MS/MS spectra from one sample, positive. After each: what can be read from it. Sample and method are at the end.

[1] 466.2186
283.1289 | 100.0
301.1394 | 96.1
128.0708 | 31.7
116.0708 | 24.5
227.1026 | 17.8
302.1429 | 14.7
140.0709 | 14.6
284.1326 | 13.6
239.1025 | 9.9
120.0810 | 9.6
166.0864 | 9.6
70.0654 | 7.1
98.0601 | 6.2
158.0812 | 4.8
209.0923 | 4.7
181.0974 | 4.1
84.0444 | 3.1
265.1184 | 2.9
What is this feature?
Small ions: 140.0709 C7H10NO2+, 128.0708 C6H10NO2+, 120.0810 C8H10N+, 116.0708 C5H10NO2+, 98.0601 C5H8NO+, 70.0654 C4H8N+. tR 31 s.

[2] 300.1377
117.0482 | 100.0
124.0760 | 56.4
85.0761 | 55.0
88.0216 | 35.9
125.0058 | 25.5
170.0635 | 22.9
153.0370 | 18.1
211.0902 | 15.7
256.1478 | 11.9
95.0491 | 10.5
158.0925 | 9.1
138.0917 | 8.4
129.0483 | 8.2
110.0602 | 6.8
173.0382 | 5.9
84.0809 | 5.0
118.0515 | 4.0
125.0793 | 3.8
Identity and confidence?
Ion C13H22N3O3S+, likely [M+H]+ of C13H21N3O3S; structure open. (p = 0.86). tR 27 s.
Peak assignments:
  84.0809: C5H10N+
  85.0761: C4H9N2+
  88.0216: C3H6NS+
  95.0491: C6H7O+
  110.0602: C6H8NO+
  117.0482: C4H9N2S+
  124.0760: C7H10NO+
  125.0058: C6H5OS+
  129.0483: C5H9N2S+
  138.0917: C8H12NO+
  153.0370: C8H9OS+
  158.0925: C6H12N3O2+
  170.0635: C8H12NOS+
  173.0382: C6H9N2O2S+
  211.0902: C10H15N2OS+
  256.1478: C12H22N3OS+

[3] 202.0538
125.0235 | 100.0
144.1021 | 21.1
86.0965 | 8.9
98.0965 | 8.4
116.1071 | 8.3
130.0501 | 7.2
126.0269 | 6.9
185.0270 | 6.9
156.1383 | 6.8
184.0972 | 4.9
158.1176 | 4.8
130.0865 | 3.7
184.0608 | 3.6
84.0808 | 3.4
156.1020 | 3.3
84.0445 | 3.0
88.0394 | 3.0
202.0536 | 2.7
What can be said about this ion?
Small ions: 130.0501 C5H8NO3+, 125.0235 C6H5O3+, 98.0965 C6H12N+. Tentative formulas, best first: C8H12NO3S+ (score 0.34, explains 61%). tR 29 s.

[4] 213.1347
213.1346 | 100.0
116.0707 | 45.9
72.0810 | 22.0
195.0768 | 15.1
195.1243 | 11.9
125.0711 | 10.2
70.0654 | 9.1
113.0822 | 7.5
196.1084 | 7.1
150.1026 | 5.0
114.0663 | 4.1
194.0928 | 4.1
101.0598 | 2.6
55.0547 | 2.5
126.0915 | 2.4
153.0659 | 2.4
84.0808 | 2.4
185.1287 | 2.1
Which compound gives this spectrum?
Ion C9H17N4O2+, likely [M+H]+ of C9H16N4O2; structure open. (p = 0.85). tR 24 s.
Peak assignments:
  55.0547: C4H7+
  70.0654: C4H8N+
  72.0810: C4H10N+
  84.0808: C5H10N+
  101.0598: C5H9O2+
  113.0822: C4H9N4+
  114.0663: C4H8N3O+
  116.0707: C5H10NO2+
  125.0711: C6H9N2O+
  126.0915: C7H12NO+
  150.1026: C8H12N3+
  153.0659: C7H9N2O2+
  195.1243: C9H15N4O+
  196.1084: C9H14N3O2+
  213.1346: precursor

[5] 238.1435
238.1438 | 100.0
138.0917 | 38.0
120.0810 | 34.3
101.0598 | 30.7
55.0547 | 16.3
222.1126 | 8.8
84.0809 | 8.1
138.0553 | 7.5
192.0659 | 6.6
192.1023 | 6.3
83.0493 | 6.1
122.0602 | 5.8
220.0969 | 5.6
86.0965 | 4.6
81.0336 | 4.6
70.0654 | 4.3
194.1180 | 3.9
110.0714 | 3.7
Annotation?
Ion C13H20NO3+, likely [M+H]+ of C13H19NO3; structure open. (p = 0.74). tR 31 s.
Peak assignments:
  55.0547: C4H7+
  70.0654: C4H8N+
  81.0336: C5H5O+
  83.0493: C5H7O+
  84.0809: C5H10N+
  86.0965: C5H12N+
  101.0598: C5H9O2+
  120.0810: C8H10N+
  122.0602: C7H8NO+
  138.0553: C7H8NO2+
  138.0917: C8H12NO+
  192.1023: C11H14NO2+
  194.1180: C11H16NO2+
  222.1126: C12H16NO3+
  238.1438: precursor

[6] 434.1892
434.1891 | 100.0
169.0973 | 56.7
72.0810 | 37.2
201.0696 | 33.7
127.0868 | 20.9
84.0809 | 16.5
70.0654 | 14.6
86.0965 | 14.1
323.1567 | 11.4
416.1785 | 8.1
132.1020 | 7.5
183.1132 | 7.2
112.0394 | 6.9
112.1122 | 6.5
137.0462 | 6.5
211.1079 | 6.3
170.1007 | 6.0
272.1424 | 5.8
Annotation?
Ion C17H32N5O4S2+, likely [M+H]+ of C17H31N5O4S2; structure open. Likely class: Carboxylic acids and derivatives. (p = 0.83). tR 25 s.
Peak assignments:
  70.0654: C4H8N+
  72.0810: C4H10N+
  84.0809: C5H10N+
  86.0965: C5H12N+
  112.0394: C5H6NO2+
  112.1122: C7H14N+
  127.0868: C6H11N2O+
  132.1020: C6H14NO2+
  169.0973: C8H13N2O2+
  183.1132: C9H15N2O2+
  211.1079: C10H15N2O3+
  272.1424: C12H22N3O2S+
  323.1567: C12H27N4O2S2+
  416.1785: C17H30N5O3S2+
  434.1891: precursor

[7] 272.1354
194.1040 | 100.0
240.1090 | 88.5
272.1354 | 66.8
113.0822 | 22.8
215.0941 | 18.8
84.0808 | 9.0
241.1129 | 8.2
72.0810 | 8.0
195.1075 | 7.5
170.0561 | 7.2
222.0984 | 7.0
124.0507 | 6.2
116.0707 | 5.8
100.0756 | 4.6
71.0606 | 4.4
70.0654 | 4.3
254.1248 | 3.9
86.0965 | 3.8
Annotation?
Ion C10H18N5O4+, likely [M+H]+ of C10H17N5O4; structure open. (p = 0.77). tR 23 s.
Peak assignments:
  70.0654: C4H8N+
  71.0606: C3H7N2+
  72.0810: C4H10N+
  84.0808: C5H10N+
  100.0756: C5H10NO+
  113.0822: C4H9N4+
  116.0707: C5H10NO2+
  124.0507: C5H6N3O+
  170.0561: C6H8N3O3+
  194.1040: C8H12N5O+
  222.0984: C9H12N5O2+
  240.1090: C9H14N5O3+
  272.1354: precursor

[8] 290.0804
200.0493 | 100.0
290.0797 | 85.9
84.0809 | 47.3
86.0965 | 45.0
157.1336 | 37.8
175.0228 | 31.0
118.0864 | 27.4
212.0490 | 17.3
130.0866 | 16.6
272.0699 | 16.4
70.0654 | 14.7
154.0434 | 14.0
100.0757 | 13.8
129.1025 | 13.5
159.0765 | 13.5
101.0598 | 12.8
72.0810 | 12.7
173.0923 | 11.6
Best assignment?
Mass differences fit H2O to 272.0699. Tentative formulas, best first: C10H16N3O5S+ (score 0.74, explains 93%); C18H12NO3+ (score 0.26, explains 67%). The first would be C10H15N3O5S as [M+H]+. Under C10H16N3O5S+: main product ions: 272.0699 C10H14N3O4S+, 212.0490 C8H10N3O2S+, 200.0493 C7H10N3O2S+, 173.0923 C7H13N2O3+, 159.0765 C6H11N2O3+, 154.0434 C6H8N3S+, 130.0866 C6H12NO2+, 129.1025 C6H13N2O+, 118.0864 C5H12NO2+, 101.0598 C5H9O2+, 100.0757 C5H10NO+, 86.0965 C5H12N+, 84.0809 C5H10N+, 72.0810 C4H10N+, 70.0654 C4H8N+. tR 25 s.

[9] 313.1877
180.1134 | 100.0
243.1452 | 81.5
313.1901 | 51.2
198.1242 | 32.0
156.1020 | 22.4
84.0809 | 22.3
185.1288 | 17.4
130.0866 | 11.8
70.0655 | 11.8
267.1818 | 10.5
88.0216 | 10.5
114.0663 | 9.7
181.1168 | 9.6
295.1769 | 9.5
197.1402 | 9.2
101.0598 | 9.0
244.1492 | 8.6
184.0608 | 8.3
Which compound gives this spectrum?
Mass differences fit CH2O2 to 267.1818. Tentative formulas, best first: C14H25N4O4+ (score 0.70, explains 89%). The first would be C14H24N4O4 as [M+H]+. Under C14H25N4O4+: fragments: 295.1769 C14H23N4O3+, 267.1818 C13H23N4O2+, 243.1452 C10H19N4O3+, 198.1242 C9H16N3O2+, 197.1402 C9H17N4O+, 185.1288 C9H17N2O2+, 184.0608 C8H10NO4+, 180.1134 C9H14N3O+, 156.1020 C8H14NO2+, 130.0866 C6H12NO2+, 114.0663 C4H8N3O+, 101.0598 C5H9O2+, 84.0809 C5H10N+, 70.0655 C4H8N+. tR 33 s.

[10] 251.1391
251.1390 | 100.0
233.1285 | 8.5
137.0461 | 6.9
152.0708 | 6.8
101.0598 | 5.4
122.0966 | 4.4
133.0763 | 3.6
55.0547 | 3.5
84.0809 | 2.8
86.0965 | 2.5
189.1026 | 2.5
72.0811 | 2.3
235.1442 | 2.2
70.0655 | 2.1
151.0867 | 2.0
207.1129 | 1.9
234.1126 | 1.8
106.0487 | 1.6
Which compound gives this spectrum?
Ion C13H19N2O3+, likely [M+H]+ of C13H18N2O3; structure open. (p = 0.71). tR 40 s.
Peak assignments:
  55.0547: C4H7+
  70.0655: C4H8N+
  72.0811: C4H10N+
  84.0809: C5H10N+
  86.0965: C5H12N+
  101.0598: C5H9O2+
  122.0966: C8H12N+
  133.0763: C8H9N2+
  151.0867: C8H11N2O+
  152.0708: C8H10NO2+
  189.1026: C11H13N2O+
  207.1129: C11H15N2O2+
  233.1285: C13H17N2O2+
  234.1126: C13H16NO3+
  251.1390: precursor
Ranked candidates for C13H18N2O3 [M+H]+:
  3-methyl-2-(3-pyridin-3-ylpropanoylamino)butanoic acid, CC(C)C(NC(=O)CCc1cccnc1)C(=O)O: 0.11
  none of these: 0.89

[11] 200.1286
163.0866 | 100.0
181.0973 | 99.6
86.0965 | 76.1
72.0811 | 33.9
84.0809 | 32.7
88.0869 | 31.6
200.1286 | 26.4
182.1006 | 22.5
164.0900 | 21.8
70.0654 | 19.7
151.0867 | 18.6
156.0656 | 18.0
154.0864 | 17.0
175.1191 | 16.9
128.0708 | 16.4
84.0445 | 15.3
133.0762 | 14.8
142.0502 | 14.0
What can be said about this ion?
Best ion formula, uncertain: C10H18NO3+. tR 25 s.

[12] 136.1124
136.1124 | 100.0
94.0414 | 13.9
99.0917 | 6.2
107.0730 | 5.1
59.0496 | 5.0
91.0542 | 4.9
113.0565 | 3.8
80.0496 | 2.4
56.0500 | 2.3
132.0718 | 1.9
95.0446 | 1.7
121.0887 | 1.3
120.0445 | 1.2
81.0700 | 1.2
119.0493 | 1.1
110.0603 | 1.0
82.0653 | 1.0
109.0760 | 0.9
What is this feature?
The ion is C9H14N+. This scan alone may not settle the call. tR 30 s.

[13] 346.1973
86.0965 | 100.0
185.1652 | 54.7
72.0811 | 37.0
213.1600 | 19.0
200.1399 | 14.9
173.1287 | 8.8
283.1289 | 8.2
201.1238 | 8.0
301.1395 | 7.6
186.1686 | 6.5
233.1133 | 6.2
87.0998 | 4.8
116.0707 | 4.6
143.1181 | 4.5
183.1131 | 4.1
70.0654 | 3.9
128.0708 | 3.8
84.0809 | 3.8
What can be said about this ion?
Ion C15H28N3O6+, likely [M+H]+ of C15H27N3O6; structure open. Likely class: Polypeptides. (p = 0.95). tR 33 s.
Peak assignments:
  72.0811: C4H10N+
  86.0965: C5H12N+
  116.0707: C5H10NO2+
  143.1181: C7H15N2O+
  173.1287: C8H17N2O2+
  183.1131: C9H15N2O2+
  185.1652: C10H21N2O+
  200.1399: C9H18N3O2+
  201.1238: C9H17N2O3+
  213.1600: C11H21N2O2+
  233.1133: C9H17N2O5+
  283.1289: C13H19N2O5+
  301.1395: C13H21N2O6+
Ranked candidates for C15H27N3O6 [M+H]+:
  Val-Leu-Asp, CC(C)CC(NC(=O)C(N)C(C)C)C(=O)NC(CC(=O)O)C(=O)O: 0.11
  Val-Ile-Asp, CCC(C)C(NC(=O)C(N)C(C)C)C(=O)NC(CC(=O)O)C(=O)O: 0.05
  Leu-Val-Asp, CC(C)CC(N)C(=O)NC(C(=O)NC(CC(=O)O)C(=O)O)C(C)C: 0.03
  none of these: 0.81

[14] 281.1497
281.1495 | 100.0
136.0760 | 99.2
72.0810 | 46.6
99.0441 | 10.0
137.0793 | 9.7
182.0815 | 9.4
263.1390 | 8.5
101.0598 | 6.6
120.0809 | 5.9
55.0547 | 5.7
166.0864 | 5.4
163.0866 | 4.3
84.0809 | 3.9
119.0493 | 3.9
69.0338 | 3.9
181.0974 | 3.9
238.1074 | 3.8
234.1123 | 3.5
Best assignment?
[M+H]+ of C14H20N2O4; a weak lead is Val-Tyr, CC(C)C(N)C(=O)NC(Cc1ccc(O)cc1)C(=O)O or something close to it. Likely class: Carboxylic acids and derivatives. (p = 0.67). tR 36 s.
Peak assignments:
  55.0547: C4H7+
  72.0810: C4H10N+
  99.0441: C5H7O2+
  101.0598: C5H9O2+
  120.0809: C8H10N+
  136.0760: C8H10NO+
  163.0866: C9H11N2O+
  166.0864: C9H12NO2+
  182.0815: C9H12NO3+
  263.1390: C14H19N2O3+
  281.1495: precursor
Ranked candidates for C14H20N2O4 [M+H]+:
  Val-Tyr, CC(C)C(N)C(=O)NC(Cc1ccc(O)cc1)C(=O)O: 0.22
  Tyrosyl-Valine, CC(C)C(NC(=O)C(N)Cc1ccc(O)cc1)C(=O)O: 0.05
  none of these: 0.73

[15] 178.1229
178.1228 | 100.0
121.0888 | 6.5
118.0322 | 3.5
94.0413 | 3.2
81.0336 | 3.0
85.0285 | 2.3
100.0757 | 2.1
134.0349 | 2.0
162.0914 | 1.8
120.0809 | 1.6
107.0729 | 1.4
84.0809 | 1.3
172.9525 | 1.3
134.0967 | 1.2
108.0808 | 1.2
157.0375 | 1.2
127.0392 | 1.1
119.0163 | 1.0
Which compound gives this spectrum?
Ion C11H16NO+, likely [M+H]+ of C11H15NO; structure open. (p = 0.84). tR 29 s.
Peak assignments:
  81.0336: C5H5O+
  84.0809: C5H10N+
  94.0413: C6H6O+•
  100.0757: C5H10NO+
  107.0729: C7H9N+•
  108.0808: C7H10N+
  120.0809: C8H10N+
  121.0888: C8H11N+•
  134.0967: C9H12N+
  162.0914: C10H12NO+
  178.1228: precursor

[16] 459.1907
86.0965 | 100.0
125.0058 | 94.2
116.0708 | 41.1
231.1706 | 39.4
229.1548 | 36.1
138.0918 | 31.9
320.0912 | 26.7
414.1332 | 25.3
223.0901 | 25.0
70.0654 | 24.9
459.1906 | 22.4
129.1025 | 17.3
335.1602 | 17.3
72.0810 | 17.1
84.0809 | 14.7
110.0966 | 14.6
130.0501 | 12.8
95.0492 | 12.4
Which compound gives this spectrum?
Ion C19H31N4O7S+, likely [M+H]+ of C19H30N4O7S; structure open. This scan alone may not settle the call. (p = 0.70). tR 41 s.
Peak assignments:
  70.0654: C4H8N+
  72.0810: C4H10N+
  84.0809: C5H10N+
  86.0965: C5H12N+
  95.0492: C6H7O+
  110.0966: C7H12N+
  116.0708: C5H10NO2+
  125.0058: C6H5OS+
  129.1025: C6H13N2O+
  130.0501: C5H8NO3+
  138.0918: C8H12NO+
  223.0901: C11H15N2OS+
  229.1548: C11H21N2O3+
  231.1706: C11H23N2O3+
  320.0912: C11H18N3O6S+
  335.1602: C17H23N2O5+
  414.1332: C17H24N3O7S+
  459.1906: precursor

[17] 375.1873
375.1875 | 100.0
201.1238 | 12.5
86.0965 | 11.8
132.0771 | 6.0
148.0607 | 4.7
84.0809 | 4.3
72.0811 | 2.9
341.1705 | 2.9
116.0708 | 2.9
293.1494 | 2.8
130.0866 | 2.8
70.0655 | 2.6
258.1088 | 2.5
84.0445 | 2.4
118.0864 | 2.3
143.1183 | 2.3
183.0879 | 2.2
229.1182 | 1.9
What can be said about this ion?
Ion C15H27N4O7+, likely [M+H]+ of C15H26N4O7; structure open. (p = 0.72). tR 37 s.
Peak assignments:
  70.0655: C4H8N+
  72.0811: C4H10N+
  84.0445: C4H6NO+
  84.0809: C5H10N+
  86.0965: C5H12N+
  116.0708: C5H10NO2+
  118.0864: C5H12NO2+
  130.0866: C6H12NO2+
  132.0771: C4H10N3O2+
  143.1183: C7H15N2O+
  148.0607: C5H10NO4+
  183.0879: C7H11N4O2+
  201.1238: C9H17N2O3+
  229.1182: C10H17N2O4+
  258.1088: C10H16N3O5+
  375.1875: precursor
Ranked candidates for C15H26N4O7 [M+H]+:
  Asp-Ile-Gln, CCC(C)C(NC(=O)C(N)CC(=O)O)C(=O)NC(CCC(N)=O)C(=O)O: 0.18
  Leu-Asp-Gln, CC(C)CC(N)C(=O)NC(CC(=O)O)C(=O)NC(CCC(N)=O)C(=O)O: 0.10
  Leu-Asn-Glu, CC(C)CC(N)C(=O)NC(CC(N)=O)C(=O)NC(CCC(=O)O)C(=O)O: 0.07
  none of these: 0.65

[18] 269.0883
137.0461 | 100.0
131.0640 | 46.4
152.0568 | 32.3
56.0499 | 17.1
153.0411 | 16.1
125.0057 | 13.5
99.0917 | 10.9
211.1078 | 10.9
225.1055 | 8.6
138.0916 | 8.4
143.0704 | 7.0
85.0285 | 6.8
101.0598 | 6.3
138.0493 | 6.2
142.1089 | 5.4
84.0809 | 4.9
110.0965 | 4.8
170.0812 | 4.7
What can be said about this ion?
Ion C10H13N4O5+, likely [M+H]+ of C10H12N4O5; structure open. (p = 0.81). tR 23 s.
Peak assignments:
  56.0499: C3H6N+
  84.0809: C5H10N+
  85.0285: C4H5O2+
  101.0598: C5H9O2+
  110.0965: C7H12N+
  137.0461: C5H5N4O+
  138.0916: C8H12NO+
  143.0704: C7H11O3+
  153.0411: C5H5N4O2+
  170.0812: C8H12NO3+
Ranked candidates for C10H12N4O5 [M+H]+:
  Inosine, O=c1nc[nH]c2c1ncn2C1OC(CO)C(O)C1O: 0.26
  Allopurinol riboside, OCC1OC(n2ncc3c(O)ncnc32)C(O)C1O: 0.14
  none of these: 0.60

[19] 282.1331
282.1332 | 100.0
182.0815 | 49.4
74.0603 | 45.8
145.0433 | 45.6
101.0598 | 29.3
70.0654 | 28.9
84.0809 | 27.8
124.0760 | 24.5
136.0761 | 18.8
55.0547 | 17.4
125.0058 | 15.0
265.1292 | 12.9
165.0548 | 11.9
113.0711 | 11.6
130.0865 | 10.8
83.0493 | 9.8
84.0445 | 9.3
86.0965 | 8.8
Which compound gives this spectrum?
Ion C14H20NO5+, likely [M+H]+ of C14H19NO5; structure open. Likely class: Carboxylic acids and derivatives. This scan alone may not settle the call. (p = 0.77). tR 26 s.
Peak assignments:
  55.0547: C4H7+
  70.0654: C4H8N+
  74.0603: C3H8NO+
  83.0493: C5H7O+
  84.0445: C4H6NO+
  84.0809: C5H10N+
  86.0965: C5H12N+
  101.0598: C5H9O2+
  124.0760: C7H10NO+
  130.0865: C6H12NO2+
  136.0761: C8H10NO+
  165.0548: C9H9O3+
  182.0815: C9H12NO3+
  282.1332: precursor
Ranked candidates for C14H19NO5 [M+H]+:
  CC(C)C(NC(Cc1ccc(O)cc1)C(=O)O)C(=O)O: 0.08
  O=C(CCCCO)NC(Cc1ccc(O)cc1)C(=O)O (in silico): 0.04
  none of these: 0.88

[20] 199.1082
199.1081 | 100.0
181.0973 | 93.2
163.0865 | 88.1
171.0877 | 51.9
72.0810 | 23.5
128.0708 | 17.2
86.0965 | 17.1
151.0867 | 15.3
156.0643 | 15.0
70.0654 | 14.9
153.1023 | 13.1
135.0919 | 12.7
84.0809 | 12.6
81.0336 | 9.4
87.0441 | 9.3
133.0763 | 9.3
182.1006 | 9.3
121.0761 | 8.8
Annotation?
Ion C9H15N2O3+, likely [M+H]+ of C9H14N2O3; structure open. (p = 0.89). tR 27 s.
Peak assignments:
  70.0654: C4H8N+
  72.0810: C4H10N+
  81.0336: C5H5O+
  84.0809: C5H10N+
  86.0965: C5H12N+
  87.0441: C4H7O2+
  121.0761: C7H9N2+
  128.0708: C6H10NO2+
  133.0763: C8H9N2+
  135.0919: C8H11N2+
  151.0867: C8H11N2O+
  153.1023: C8H13N2O+
  163.0865: C9H11N2O+
  181.0973: C9H13N2O2+
  199.1081: precursor
Ranked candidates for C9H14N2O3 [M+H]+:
  2-Methyl-3-(2',3',4'-trihydroxybutyl)pyrazine, Cc1nccnc1CC(O)C(O)CO: 0.08
  4-(6-methylpyrazin-2-yl)butane-1,2,3-triol, Cc1cncc(CC(O)C(O)CO)n1: 0.04
  none of these: 0.88

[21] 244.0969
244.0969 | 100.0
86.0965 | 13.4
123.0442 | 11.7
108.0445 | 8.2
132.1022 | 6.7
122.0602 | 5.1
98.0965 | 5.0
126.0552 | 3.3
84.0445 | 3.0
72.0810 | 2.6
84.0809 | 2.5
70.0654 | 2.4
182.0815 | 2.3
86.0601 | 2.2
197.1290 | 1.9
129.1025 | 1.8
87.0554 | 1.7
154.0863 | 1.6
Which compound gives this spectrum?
Ion C14H14NO3+, likely [M+H]+ of C14H13NO3; structure open. tR 39 s.

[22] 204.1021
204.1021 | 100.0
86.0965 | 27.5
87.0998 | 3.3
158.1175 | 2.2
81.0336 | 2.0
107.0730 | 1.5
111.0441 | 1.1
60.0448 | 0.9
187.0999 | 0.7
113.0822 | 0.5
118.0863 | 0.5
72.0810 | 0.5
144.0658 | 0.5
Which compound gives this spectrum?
Best ion formula, uncertain: C12H14NO2+. tR 24 s.

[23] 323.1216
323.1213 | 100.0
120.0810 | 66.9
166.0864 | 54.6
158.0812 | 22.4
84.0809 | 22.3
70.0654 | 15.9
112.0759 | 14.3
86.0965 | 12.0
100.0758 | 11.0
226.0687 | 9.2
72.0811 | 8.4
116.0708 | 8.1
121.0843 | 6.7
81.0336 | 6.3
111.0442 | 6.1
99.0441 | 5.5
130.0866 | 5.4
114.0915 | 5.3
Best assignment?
Best ion formula, uncertain: C13H20N2NaO6+. This ion alone may not settle the call. (p = 0.78). tR 32 s.
Peak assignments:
  70.0654: C4H8N+
  72.0811: C4H10N+
  81.0336: C5H5O+
  84.0809: C5H10N+
  86.0965: C5H12N+
  99.0441: C5H7O2+
  100.0758: C5H10NO+
  111.0442: C6H7O2+
  112.0759: C6H10NO+
  114.0915: C6H12NO+
  116.0708: C5H10NO2+
  120.0810: C8H10N+
  130.0866: C6H12NO2+
  158.0812: C7H12NO3+
  166.0864: C9H12NO2+
  226.0687: C8H13NNaO5+
  323.1213: precursor

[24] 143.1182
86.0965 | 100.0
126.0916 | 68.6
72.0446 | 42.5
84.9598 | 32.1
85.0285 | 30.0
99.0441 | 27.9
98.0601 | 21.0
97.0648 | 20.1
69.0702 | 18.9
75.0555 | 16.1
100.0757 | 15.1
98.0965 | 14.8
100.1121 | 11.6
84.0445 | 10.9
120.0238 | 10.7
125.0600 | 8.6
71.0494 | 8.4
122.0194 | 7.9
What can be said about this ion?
Best ion formula, uncertain: C7H15N2O+. (p = 0.81). tR 35 s.
Peak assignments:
  69.0702: C5H9+
  71.0494: C4H7O+
  72.0446: C3H6NO+
  75.0555: C2H7N2O+
  84.0445: C4H6NO+
  86.0965: C5H12N+
  97.0648: C6H9O+
  98.0601: C5H8NO+
  98.0965: C6H12N+
  100.0757: C5H10NO+
  100.1121: C6H14N+
  126.0916: C7H12NO+

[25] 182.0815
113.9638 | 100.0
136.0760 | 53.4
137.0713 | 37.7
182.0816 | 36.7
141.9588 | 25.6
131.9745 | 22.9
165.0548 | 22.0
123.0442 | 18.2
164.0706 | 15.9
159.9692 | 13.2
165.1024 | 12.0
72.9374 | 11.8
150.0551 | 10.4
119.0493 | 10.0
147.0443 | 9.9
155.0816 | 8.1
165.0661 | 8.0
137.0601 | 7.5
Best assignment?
Ion C9H12NO3+, likely [M+H]+ of C9H11NO3; structure open. Much of the strong signal is not assigned to this ion. tR 30 s.
